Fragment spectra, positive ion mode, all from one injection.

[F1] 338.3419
97.1016 100 C7H13+
338.3438 91 precursor
95.0857 70 C7H11+
135.1172 69 C10H15+
83.0866 66 C6H11+
121.1015 53 C9H13+
93.0698 48 C7H9+
111.0807 47 C7H11O+
100.0756 45 C5H10NO+
111.1169 42 C8H15+
107.0857 42 C8H11+
303.3037 41 C22H39+ (loss of H2O + NH3)
149.1324 40 C11H17+
125.0965 39 C8H13O+
128.1066 39 C7H14NO+
114.0919 39 C6H12NO+
81.0706 36 C6H9+
321.3157 36 C22H41O+ (loss of NH3)
97.0652 36 C6H9O+
139.1122 36 C9H15O+
163.1488 34 C12H19+
79.0540 33 C6H7+
86.0603 21 C4H8NO+
212.2020 21 C13H26NO+
109.1017 20 C8H13+
123.1161 20 C9H15+
156.1385 19 C9H18NO+
153.1275 19 C10H17O+
296.3318 16 C20H42N+ (loss of C2H2O)
184.8869 15
170.1534 15 C10H20NO+
85.1010 14 C6H13+
177.1617 14
261.2582 14 C19H33+ (loss of C3H11NO)
265.2558 13
184.1684 13 C11H22NO+
Assignment: C22H44NO+; most likely C22H43NO as [M+H]+. No structure assigned. Class: Fatty Acyls. Estimated probability 0.96. Eluted at 9.7 min.

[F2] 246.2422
246.2415 100 precursor
228.2313 20 C14H30NO+ (loss of H2O)
83.0858 14 C6H11+
180.1735 13 C12H22N+ (loss of C2H10O2)
106.0851 13 C4H12NO2+
163.1471 10
121.1009 8 C9H13+
95.0850 8 C7H11+
88.0759 8 C4H10NO+
97.1001 7 C7H13+
173.1317 7
105.0700 7
131.0827 7
102.0917 7 C5H12NO+
181.1756 6
107.0836 5
81.0718 4
208.1691 4
149.1372 4
137.0578 4
93.0699 4 C7H9+
123.0803 4
Assignment: Best ion formula, uncertain: C14H32NO2+. Estimated probability 0.90. Eluted at 4.6 min.
Structure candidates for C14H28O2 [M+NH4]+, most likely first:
- Myristic acid, CCCCCCCCCCCCCC(=O)O: 30%
- Methyl tridecanoate, CCCCCCCCCCCCC(=O)OC: 3%
- something else: 67%

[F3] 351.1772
351.1789 100 precursor
293.1345 82 C14H22NaO5+ (loss of C3H6O)
235.0954 55 C11H16NaO4+
179.0675 33 C8H12NaO3+
237.1103 32
349.1891 31
193.0842 25
123.0416 24 C5H8NaO2+
235.1287 23 C12H20NaO3+
165.0518 23 C7H10NaO3+
181.0828 21 C8H14NaO3+
221.1150 20 C11H18NaO3+
291.1556 19 C15H24NaO4+ (loss of C2H4O2)
294.1418 19
195.0989 18 C9H16NaO3+
291.1201 17 C14H20NaO5+ (loss of C3H8O)
223.0935 17 C10H16NaO4+
163.0728 14 C8H12NaO2+
293.1721 13
277.1397 12 C14H22NaO4+ (loss of C3H6O2)
179.1035 12 C9H16NaO2+
249.1107 12
349.2364 11
279.1204 11
209.0777 9 C9H14NaO4+
233.1094 9
150.0669 9
263.1231 9 C13H20NaO4+ (loss of C4H8O2)
275.1236 9 C14H20NaO4+ (loss of C3H8O2)
263.1568 9
289.1417 8
295.1531 8
251.1248 7 C12H20NaO4+
217.0824 7 C11H14NaO3+
219.0986 7 C11H16NaO3+
265.1440 7 C15H21O4+ (loss of C2H7NaO2)
Assignment: C17H28NaO6+; most likely C17H28O6 as [M+Na]+. No structure assigned. Estimated probability 0.81. Eluted at 10.5 min.

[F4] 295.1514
179.0679 100 C8H12NaO3+
237.1098 82
90.9757 58
235.0928 51 C11H16NaO4+ (loss of C3H8O)
293.1339 20
123.0423 18 C5H8NaO2+
295.1500 17 precursor
195.0958 15
158.9628 14
181.0849 10
235.1301 10 C12H20NaO3+ (loss of C2H4O2)
226.9478 8
238.1117 8
179.1041 8 C9H16NaO2+
221.1136 8 C11H18NaO3+ (loss of C3H6O2)
236.1068 6
223.0936 6 C10H16NaO4+ (loss of C4H8O)
177.0875 5 C9H14NaO2+
293.1709 5
97.0655 5 C6H9O+
161.0168 5
180.0728 4
221.0761 4
175.0765 4 C11H11O2+
Assignment: Best ion formula, uncertain: C14H24NaO5+. Estimated probability 0.80. Eluted at 11.4 min.
Structure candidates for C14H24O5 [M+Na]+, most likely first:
- 1,2-bis[(4S)-2,2-dimethyl-1,3-dioxolan-4-yl]but-3-en-2-ol, C=CC(O)(CC1COC(C)(C)O1)C1COC(C)(C)O1: 16%
- something else: 84%

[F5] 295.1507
179.0668 100 C8H12NaO3+
237.1074 82
235.0927 36 C11H16NaO4+ (loss of C3H8O)
293.1342 19
295.1492 19 precursor
195.0975 16 C9H16NaO3+
123.0417 15 C5H8NaO2+
293.1713 13
235.1274 13
236.0965 11
179.1007 11
238.1097 10
137.0562 9 C6H10NaO2+
221.1142 8 C11H18NaO3+ (loss of C3H6O2)
90.9764 8
180.0707 6
254.2878 5
223.0956 5
205.0833 5 C10H14NaO3+ (loss of C4H10O2)
Assignment: Best ion formula, uncertain: C14H24NaO5+. Estimated probability 0.80. Eluted at 10.3 min.
Structure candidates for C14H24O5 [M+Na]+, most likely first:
- 1,2-bis[(4S)-2,2-dimethyl-1,3-dioxolan-4-yl]but-3-en-2-ol, C=CC(O)(CC1COC(C)(C)O1)C1COC(C)(C)O1: 16%
- something else: 84%

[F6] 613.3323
613.3336 100 precursor
533.3649 53 C26H54NaO9+ (loss of HPO3)
534.3792 19
595.3250 14 C26H53NaO11P+ (loss of H2O)
123.0393 10
471.3301 10 C24H48NaO7+
367.1084 8
237.1061 7
535.3691 7
472.3209 7
308.7608 6
80.9497 6
179.1033 5
Assignment: Best ion formula, uncertain: C26H55NaO12P+. This scan alone may not settle the call. Estimated probability 0.73. Eluted at 5.8 min.
Structure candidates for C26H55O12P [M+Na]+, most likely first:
- CCCCCCCCCCOCCOCCOCCOCCOCCOCCOCCOCCOP(=O)(O)O (in silico): 14%
- something else: 86%

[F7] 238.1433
178.1219 100 C11H16NO+ (loss of C2H4O2)
136.1118 19 C9H14N+
148.0744 13 C9H10NO+ (loss of C4H10O2)
238.1419 13 precursor
109.0666 9
179.1286 8
150.1298 5
119.0855 5 C9H11+
137.0944 4
149.0818 4
109.1012 4
117.0705 3
91.0548 3
108.0808 3
94.0657 3
135.1029 3
123.0807 2
Assignment: C13H20NO3+; most likely C13H19NO3 as [M+H]+. No structure assigned. Estimated probability 0.86. Eluted at 4.9 min.

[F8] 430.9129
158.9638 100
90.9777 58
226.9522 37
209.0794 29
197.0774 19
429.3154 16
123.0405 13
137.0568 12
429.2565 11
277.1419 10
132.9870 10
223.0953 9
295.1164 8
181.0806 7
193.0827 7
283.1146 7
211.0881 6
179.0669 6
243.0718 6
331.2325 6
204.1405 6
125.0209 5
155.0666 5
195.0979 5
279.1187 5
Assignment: Likely inorganic or metal-containing ion. This scan alone may not settle the call. Estimated probability 0.59. Eluted at 11.5 min.

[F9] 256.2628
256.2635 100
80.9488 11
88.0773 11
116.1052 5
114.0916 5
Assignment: Composition C16H34NO+; not identified further. This scan alone may not settle the call. Eluted at 7.8 min.

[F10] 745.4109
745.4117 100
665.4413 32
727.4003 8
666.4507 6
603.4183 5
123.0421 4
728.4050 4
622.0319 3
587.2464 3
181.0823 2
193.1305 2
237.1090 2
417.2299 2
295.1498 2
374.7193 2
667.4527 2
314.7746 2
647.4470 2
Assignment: Mass differences fit H2O to 727.4003, HPO3 to 665.4413. No formula scored well. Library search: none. Eluted at 5.9 min.

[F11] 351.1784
293.1362 100
235.0943 46 C11H16NaO4+
351.1798 31 precursor
123.0424 21 C5H8NaO2+
179.0693 20
291.1546 19 C15H24NaO4+ (loss of C2H4O2)
90.9777 19 C3NaO2+
349.1932 17
294.1428 16
237.1110 16
349.1650 13
235.1314 13
223.0963 12 C12H15O4+
216.9220 11
233.1149 10 C12H18NaO3+
158.9637 10
291.1231 9
295.1501 9 C14H24NaO5+ (loss of C3H4O)
163.0734 9 C8H12NaO2+
181.0848 9
193.0837 8 C9H14NaO3+
221.1175 8 C13H17O3+
277.1403 8 C14H22NaO4+ (loss of C3H6O2)
80.9475 8
195.1005 8
251.1286 7 C14H19O4+
219.1010 7 C11H16NaO3+
165.0533 7
295.1155 7 C13H20NaO6+ (loss of C4H8)
283.1160 6 C12H20NaO6+ (loss of C5H8)
236.1011 6
263.1255 6
292.1565 5
177.0883 5 C9H14NaO2+
147.0011 5
148.9362 4
Assignment: C17H28NaO6+; most likely C17H28O6 as [M+Na]+. No structure assigned. Estimated probability 0.83. Eluted at 11.6 min.

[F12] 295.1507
237.1079 100 C11H18NaO4+ (loss of C3H6O)
179.0678 77 C8H12NaO3+
235.0943 39 C11H16NaO4+ (loss of C3H8O)
293.1352 25
195.0983 24 C9H16NaO3+
295.1491 24 precursor
235.1293 16 C12H20NaO3+ (loss of C2H4O2)
90.9774 13
238.1095 12
123.0398 11
236.0972 10
223.0915 10
293.1730 8
165.0500 8
158.9628 7
209.0786 6 C9H14NaO4+ (loss of C5H10O)
181.0827 6 C8H14NaO3+
180.0670 6
123.0789 6 C6H12NaO+
221.1148 5 C11H18NaO3+ (loss of C3H6O2)
137.0586 5
97.0660 5 C6H9O+
121.0614 5 C6H10NaO+
Assignment: Best ion formula, uncertain: C14H24NaO5+. Estimated probability 0.80. Eluted at 10.9 min.
Structure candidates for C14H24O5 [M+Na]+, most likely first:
- 1,2-bis[(4S)-2,2-dimethyl-1,3-dioxolan-4-yl]but-3-en-2-ol, C=CC(O)(CC1COC(C)(C)O1)C1COC(C)(C)O1: 16%
- something else: 84%

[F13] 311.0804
156.0764 100 C6H10N3O2+ (*Nc1cc(OC)nc(OC)n1)
156.0110 37 C6H6NO2S+ (*S(=O)(=O)c1ccc(N)cc1)
108.0445 32 C6H6NO+
92.0498 20 C6H6N+ (*c1ccc(N)cc1)
311.0801 20 precursor
245.1029 11 C12H13N4O2+ (loss of H2O2S)
218.0222 10 C6H8N3O4S+ (*S(=O)(=O)Nc1cc(OC)nc(OC)n1)
154.0607 9 C6H8N3O2+ (*Nc1cc(OC)nc(OC)n1)
173.0583 7
155.0682 7
157.0791 6
230.0792 4
141.0530 3
127.0501 3
125.0582 2
157.0136 2
109.0481 2
93.0547 2
246.1049 1
158.0076 1
110.0598 1
Assignment: [M+H]+ of C12H14N4O4S, probably Sulfadimethoxine, COc1cc(NS(=O)(=O)c2ccc(N)cc2)nc(OC)n1. Class: Benzene and substituted derivatives. Estimated probability 0.79. Eluted at 3.9 min.
Structure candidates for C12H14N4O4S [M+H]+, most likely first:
- Sulfadimethoxine, COc1cc(NS(=O)(=O)c2ccc(N)cc2)nc(OC)n1: 79%
- sulphamoprine, COc1cc(OC)nc(NS(=O)(=O)c2ccc(N)cc2)n1: 9%
- Sulfadoxine, COc1ncnc(NS(=O)(=O)c2ccc(N)cc2)c1OC: 5%
- something else: 7%

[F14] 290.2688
242.2476 100 C15H32NO+ (loss of CH4O2)
290.2684 37 precursor
88.0769 27 C4H10NO+
243.2520 21
118.1230 11 C6H16NO+
118.0875 9 C5H12NO2+
270.2446 5
288.2864 5
83.0853 4 C6H11+
Assignment: Best ion formula, uncertain: C16H36NO3+. Estimated probability 0.50. Eluted at 5.3 min.
Structure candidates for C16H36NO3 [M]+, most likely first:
- dodecyl-hydroxy-bis(2-hydroxyethyl)azanium, CCCCCCCCCCCC[N+](O)(CCO)CCO: 43%
- something else: 57%

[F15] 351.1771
293.1346 100 C14H22NaO5+ (loss of C3H6O)
351.1758 56 precursor
235.0945 50 C11H16NaO4+
123.0431 35 C7H7O2+
237.1100 25
209.0781 20 C9H14NaO4+
349.1631 18
193.0808 18
179.0678 17 C8H12NaO3+
349.1906 17
90.9775 15
223.0930 15 C10H16NaO4+
291.1590 14
291.1174 14
233.1125 13
294.1385 11
153.0546 10 C8H9O3+
221.1136 9 C11H18NaO3+
235.1278 9
295.1186 9
177.0901 9
165.0495 8
175.0330 8
163.0715 7 C8H12NaO2+
221.0747 7
249.1080 7 C12H18NaO4+
181.0842 7
349.2693 7
80.9475 7
263.1545 6
125.0202 6 C4H6NaO3+
333.1718 6
238.1115 6
277.1401 5 C14H22NaO4+ (loss of C3H6O2)
158.9670 5
279.1231 5
Assignment: C17H28NaO6+; most likely C17H28O6 as [M+Na]+. No structure assigned. Estimated probability 0.81. Eluted at 11.1 min.

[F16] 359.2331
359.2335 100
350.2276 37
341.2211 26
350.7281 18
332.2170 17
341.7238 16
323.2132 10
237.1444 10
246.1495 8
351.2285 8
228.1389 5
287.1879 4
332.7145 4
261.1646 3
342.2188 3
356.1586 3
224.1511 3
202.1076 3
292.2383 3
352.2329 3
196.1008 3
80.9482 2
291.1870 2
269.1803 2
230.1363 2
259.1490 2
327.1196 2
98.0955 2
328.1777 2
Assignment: Mass differences fit H2O to 341.2211, 2 H2O to 323.2132. Low-mass fragments fit 98.0955 C6H12N+. No formula scored well. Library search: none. Eluted at 3.8 min.

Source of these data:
Source given for the study: fish gut microbiome
Acquired on: maXis
Study design: Gut microbiome cultures from fish were grown with seaweed and sampled at different times. The design compares early and late time points within experiments E3, E5 and E6, with extraction and resuspension blanks and a standard mix.
Sample: method: maXis LC-MS/MS; material: gut microbiome culture with seaweed
Project: Seaweed Digestion Cultures
Keywords: fish, seaweed, metabolomics
